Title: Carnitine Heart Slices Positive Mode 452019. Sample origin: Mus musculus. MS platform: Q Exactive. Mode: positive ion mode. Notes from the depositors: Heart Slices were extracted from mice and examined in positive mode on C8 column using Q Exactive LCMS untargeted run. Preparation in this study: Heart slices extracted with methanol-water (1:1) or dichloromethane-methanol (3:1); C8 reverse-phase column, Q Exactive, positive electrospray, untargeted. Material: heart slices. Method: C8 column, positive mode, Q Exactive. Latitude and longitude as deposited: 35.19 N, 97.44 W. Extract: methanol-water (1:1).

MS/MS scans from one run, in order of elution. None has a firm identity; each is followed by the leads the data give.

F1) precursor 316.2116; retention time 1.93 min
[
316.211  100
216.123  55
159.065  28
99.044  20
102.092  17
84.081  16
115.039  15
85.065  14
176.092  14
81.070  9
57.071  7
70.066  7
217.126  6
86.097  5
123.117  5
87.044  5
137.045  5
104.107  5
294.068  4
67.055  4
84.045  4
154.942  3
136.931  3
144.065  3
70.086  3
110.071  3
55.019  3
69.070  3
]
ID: Tentatively COC(=O)CCC(=O)OCCN1C(C)(C)CC(O)CC1(C)C (C16H29NO5, [M+H]+).
Fragment ions: 316.211 precursor; 216.123 C10H18NO4+; 176.092 C7H14NO4+; 159.065 C7H11O4+; 144.065 C6H10NO3+; 137.045 C4H9O5+; 123.117 C9H15+; 115.039 C5H7O3+; 104.107 C5H14NO+; 102.092 C5H12NO+; 99.044 C5H7O2+; 87.044 C4H7O2+; 86.097 C5H12N+; 85.065 C5H9O+; 84.081 C5H10N+; 84.045 C4H6NO+; 81.070 C6H9+; 70.066 C4H8N+; 69.070 C5H9+; 67.055 C5H7+; 57.071 C4H9+; 55.019 C3H3O+
Ranked candidates for C16H29NO5 [M+H]+: COC(=O)CCC(=O)OCCN1C(C)(C)CC(O)CC1(C)C, p=61%; C=C(CC(=O)OC)OOCCN1C(C)(C)CC(O)CC1(C)C, p=6%; COC(=O)CCC(=O)OCCN1C(C)(C)CCC(O)C1(C)C, p=3%; something else, p=30%

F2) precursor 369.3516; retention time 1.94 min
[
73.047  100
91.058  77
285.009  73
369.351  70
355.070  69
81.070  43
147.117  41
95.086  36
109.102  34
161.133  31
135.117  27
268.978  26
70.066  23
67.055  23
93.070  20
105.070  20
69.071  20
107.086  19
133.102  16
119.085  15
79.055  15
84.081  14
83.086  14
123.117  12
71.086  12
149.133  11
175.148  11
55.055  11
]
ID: Fragments with one fitting formula: 161.133 C12H17+, 149.133 C11H17+, 147.117 C11H15+, 135.117 C10H15+, 133.102 C10H13+, 123.117 C9H15+, 119.085 C9H11+, 109.102 C8H13+, 107.086 C8H11+, 105.070 C8H9+, 95.086 C7H11+, 93.070 C7H9+, 84.081 C5H10N+, 83.086 C6H11+, 81.070 C6H9+, 79.055 C6H7+, 71.086 C5H11+, 70.066 C4H8N+, 69.071 C5H9+, 67.055 C5H7+, 55.055 C4H7+. Commonly read as 70.066 (proline immonium), though other structures fit.

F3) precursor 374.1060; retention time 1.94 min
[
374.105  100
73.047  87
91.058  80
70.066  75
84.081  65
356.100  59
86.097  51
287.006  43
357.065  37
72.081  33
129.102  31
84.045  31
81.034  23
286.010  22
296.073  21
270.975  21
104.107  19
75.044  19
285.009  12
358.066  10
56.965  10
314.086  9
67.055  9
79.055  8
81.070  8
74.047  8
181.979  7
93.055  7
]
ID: The ion is C13H21NNaO10+. A better scan would help confirm this.

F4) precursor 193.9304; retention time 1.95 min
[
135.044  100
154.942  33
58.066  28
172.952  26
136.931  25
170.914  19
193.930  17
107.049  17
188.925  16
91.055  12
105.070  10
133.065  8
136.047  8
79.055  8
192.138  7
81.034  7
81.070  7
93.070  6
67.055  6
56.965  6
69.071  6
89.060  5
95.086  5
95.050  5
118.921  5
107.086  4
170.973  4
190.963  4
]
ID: Not annotated.

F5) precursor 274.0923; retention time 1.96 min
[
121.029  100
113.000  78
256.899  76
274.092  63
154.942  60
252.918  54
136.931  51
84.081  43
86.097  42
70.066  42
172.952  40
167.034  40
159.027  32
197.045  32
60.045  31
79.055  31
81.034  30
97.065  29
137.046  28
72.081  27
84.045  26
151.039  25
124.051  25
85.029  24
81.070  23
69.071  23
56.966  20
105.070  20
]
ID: [M+H-H2O]+ of C11H17NO8; a weak lead is 5-N-Acetyl-2-deoxy-2,3-didehydro-neuraminic acid, CC(=O)NC1C(O)C=C(C(=O)O)OC1C(O)C(O)CO or something close to it.
Fragment ions: 274.092 precursor; 197.045 C9H9O5+; 167.034 C8H7O4+; 151.039 C8H7O3+; 137.046 C4H9O5+; 121.029 C7H5O2+; 105.070 C8H9+; 97.065 C6H9O+; 86.097 C5H12N+; 85.029 C4H5O2+; 84.081 C5H10N+; 84.045 C4H6NO+; 81.070 C6H9+; 81.034 C5H5O+; 79.055 C6H7+; 72.081 C4H10N+; 70.066 C4H8N+; 69.071 C5H9+; 60.045 C2H6NO+
Ranked candidates: 5-N-Acetyl-2-deoxy-2,3-didehydro-neuraminic acid, CC(=O)NC1C(O)C=C(C(=O)O)OC1C(O)C(O)CO as [M+H-H2O]+, p=39%; N-acetylneuraminate, CC(=O)NC1C(O)CC(O)(C(=O)O)OC1C(O)C(O)CO as [M+H-2H2O]+, p=19%; N-acetyl-2,7-anhydro-alpha-neuraminic acid, CC(=O)NC1C(O)CC2(C(=O)O)OC(C(O)CO)C1O2 as [M+H-H2O]+, p=4%; CC(=O)NC1C2CC(O)(OC1C(O)C(O)CO)C(=O)O2 as [M+H-H2O]+, p=4%; CC(=O)NC1C=C(C(=O)O)OC(C(O)C(O)CO)C1O as [M+H-H2O]+, p=3%; something else, p=31%

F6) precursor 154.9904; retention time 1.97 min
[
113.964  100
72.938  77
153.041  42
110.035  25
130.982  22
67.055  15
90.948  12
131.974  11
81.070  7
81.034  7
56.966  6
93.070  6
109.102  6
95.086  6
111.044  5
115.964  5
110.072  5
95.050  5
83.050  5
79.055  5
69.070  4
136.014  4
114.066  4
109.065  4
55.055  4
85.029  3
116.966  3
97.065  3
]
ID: Probably not a sample metabolite as such: iron adduct ion, FeC4H7N2O+.

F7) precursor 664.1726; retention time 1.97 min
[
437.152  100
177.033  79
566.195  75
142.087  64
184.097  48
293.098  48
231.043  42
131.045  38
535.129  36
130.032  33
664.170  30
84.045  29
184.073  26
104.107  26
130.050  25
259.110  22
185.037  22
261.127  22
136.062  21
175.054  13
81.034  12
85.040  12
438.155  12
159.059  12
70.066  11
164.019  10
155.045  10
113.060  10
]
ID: Fragments with one fitting formula: 155.045 C6H7N2O3+, 130.050 C5H8NO3+, 104.107 C5H14NO+, 85.040 C3H5N2O+, 84.045 C4H6NO+, 81.034 C5H5O+, 70.066 C4H8N+. Commonly read as 104.107 (choline), 84.045 (glutamate or glutamine fragment), though other structures fit.

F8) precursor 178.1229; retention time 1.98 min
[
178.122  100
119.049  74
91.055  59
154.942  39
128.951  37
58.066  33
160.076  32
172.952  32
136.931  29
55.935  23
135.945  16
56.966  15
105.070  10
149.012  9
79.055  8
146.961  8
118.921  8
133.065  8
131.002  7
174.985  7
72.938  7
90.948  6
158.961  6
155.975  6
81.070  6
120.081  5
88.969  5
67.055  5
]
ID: Ion C11H16NO+, likely [M+H]+ of C11H15NO; structure open.

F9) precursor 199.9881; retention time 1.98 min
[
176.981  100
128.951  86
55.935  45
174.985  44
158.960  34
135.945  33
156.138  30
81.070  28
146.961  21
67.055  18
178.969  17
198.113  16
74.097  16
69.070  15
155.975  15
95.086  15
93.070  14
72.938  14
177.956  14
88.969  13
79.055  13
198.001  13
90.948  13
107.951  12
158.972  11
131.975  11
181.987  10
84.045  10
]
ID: Likely inorganic or metal-containing ion.

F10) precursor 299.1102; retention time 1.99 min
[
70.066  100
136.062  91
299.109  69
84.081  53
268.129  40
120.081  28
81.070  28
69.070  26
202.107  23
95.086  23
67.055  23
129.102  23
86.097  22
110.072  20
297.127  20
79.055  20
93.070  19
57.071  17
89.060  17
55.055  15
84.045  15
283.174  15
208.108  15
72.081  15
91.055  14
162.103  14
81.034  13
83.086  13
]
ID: Fragments with one fitting formula: 162.103 C9H12N3+, 120.081 C8H10N+, 110.072 C5H8N3+, 95.086 C7H11+, 93.070 C7H9+, 91.055 C7H7+, 89.060 C4H9O2+, 86.097 C5H12N+, 84.081 C5H10N+, 84.045 C4H6NO+, 83.086 C6H11+, 81.070 C6H9+, 81.034 C5H5O+, 79.055 C6H7+, 72.081 C4H10N+, 70.066 C4H8N+, 69.070 C5H9+, 67.055 C5H7+, 57.071 C4H9+, 55.055 C4H7+. Commonly read as 120.081 (phenylalanine immonium), 110.072 (histidine immonium), 89.060 (polyethylene glycol unit), though other structures fit.

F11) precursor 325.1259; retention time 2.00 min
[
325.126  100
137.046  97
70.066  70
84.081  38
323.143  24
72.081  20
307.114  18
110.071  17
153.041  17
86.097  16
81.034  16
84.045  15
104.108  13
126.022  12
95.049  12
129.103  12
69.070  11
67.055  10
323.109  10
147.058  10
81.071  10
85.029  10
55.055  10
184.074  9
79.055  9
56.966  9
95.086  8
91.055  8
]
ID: Fragments with one fitting formula: 129.103 C6H13N2O+, 110.071 C5H8N3+, 104.108 C5H14NO+, 95.086 C7H11+, 95.049 C6H7O+, 91.055 C7H7+, 86.097 C5H12N+, 85.029 C4H5O2+, 84.081 C5H10N+, 84.045 C4H6NO+, 81.071 C6H9+, 81.034 C5H5O+, 79.055 C6H7+, 72.081 C4H10N+, 70.066 C4H8N+, 69.070 C5H9+, 67.055 C5H7+, 55.055 C4H7+. Commonly read as 110.071 (histidine immonium), 84.081 (lysine or pipecolate immonium), 84.045 (glutamate or glutamine fragment), though other structures fit. Tentative formulas, best first: C12H17N6O5+ (score 0.14, explains 86%).

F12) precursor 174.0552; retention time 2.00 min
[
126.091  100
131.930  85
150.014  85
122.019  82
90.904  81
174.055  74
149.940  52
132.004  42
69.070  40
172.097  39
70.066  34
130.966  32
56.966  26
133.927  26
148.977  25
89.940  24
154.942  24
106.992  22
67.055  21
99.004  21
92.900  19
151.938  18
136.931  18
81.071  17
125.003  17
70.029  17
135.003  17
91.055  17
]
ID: Ion formula probably C10H8NO2+. The call may need more than this one scan. Much of the strong signal is not assigned to this ion.

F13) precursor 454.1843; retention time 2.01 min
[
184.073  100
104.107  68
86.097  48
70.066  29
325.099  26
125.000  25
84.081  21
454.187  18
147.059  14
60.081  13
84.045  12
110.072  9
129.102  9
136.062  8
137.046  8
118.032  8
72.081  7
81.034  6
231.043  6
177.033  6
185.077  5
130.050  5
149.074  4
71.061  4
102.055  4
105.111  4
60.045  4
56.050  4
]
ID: Fragments with one fitting formula: 110.072 C5H8N3+, 104.107 C5H14NO+, 86.097 C5H12N+, 84.081 C5H10N+, 84.045 C4H6NO+, 81.034 C5H5O+, 72.081 C4H10N+, 70.066 C4H8N+, 60.081 C3H10N+. Commonly read as 104.107 (choline), 84.081 (lysine or pipecolate immonium), 70.066 (proline immonium), though other structures fit.

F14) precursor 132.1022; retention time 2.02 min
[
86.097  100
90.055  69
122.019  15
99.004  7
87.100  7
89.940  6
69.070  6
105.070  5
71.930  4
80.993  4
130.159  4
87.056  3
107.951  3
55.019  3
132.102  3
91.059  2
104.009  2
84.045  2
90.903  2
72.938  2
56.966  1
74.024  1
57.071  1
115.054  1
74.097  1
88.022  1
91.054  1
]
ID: Ion formula probably C6H14NO2+. A better scan would help confirm this.
Fragment ions: 132.102 precursor; 90.055 C3H8NO2+; 86.097 C5H12N+; 69.070 C5H9+
Ranked candidates for C6H13NO2 [M+H]+: Leucine, CC(C)CC(N)C(=O)O, p=6%; Isoleucine, CCC(C)C(N)C(=O)O, p=3%; [methyl(propan-2-yl)amino]methyl formate, CC(C)N(C)COC=O, p=3%; something else, p=88%

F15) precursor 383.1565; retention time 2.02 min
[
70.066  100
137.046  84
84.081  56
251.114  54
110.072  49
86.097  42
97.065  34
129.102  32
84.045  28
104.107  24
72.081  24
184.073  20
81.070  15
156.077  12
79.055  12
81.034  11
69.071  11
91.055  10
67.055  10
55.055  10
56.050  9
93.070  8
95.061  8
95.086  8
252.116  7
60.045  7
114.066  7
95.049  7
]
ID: Fragments with one fitting formula: 156.077 C6H10N3O2+, 114.066 C4H8N3O+, 110.072 C5H8N3+, 104.107 C5H14NO+, 97.065 C6H9O+, 95.086 C7H11+, 95.061 C5H7N2+, 93.070 C7H9+, 91.055 C7H7+, 86.097 C5H12N+, 84.081 C5H10N+, 84.045 C4H6NO+, 81.070 C6H9+, 81.034 C5H5O+, 79.055 C6H7+, 72.081 C4H10N+, 70.066 C4H8N+, 69.071 C5H9+, 67.055 C5H7+, 60.045 C2H6NO+, 56.050 C3H6N+, 55.055 C4H7+. Commonly read as 110.072 (histidine immonium), 104.107 (choline), 84.081 (lysine or pipecolate immonium), though other structures fit.
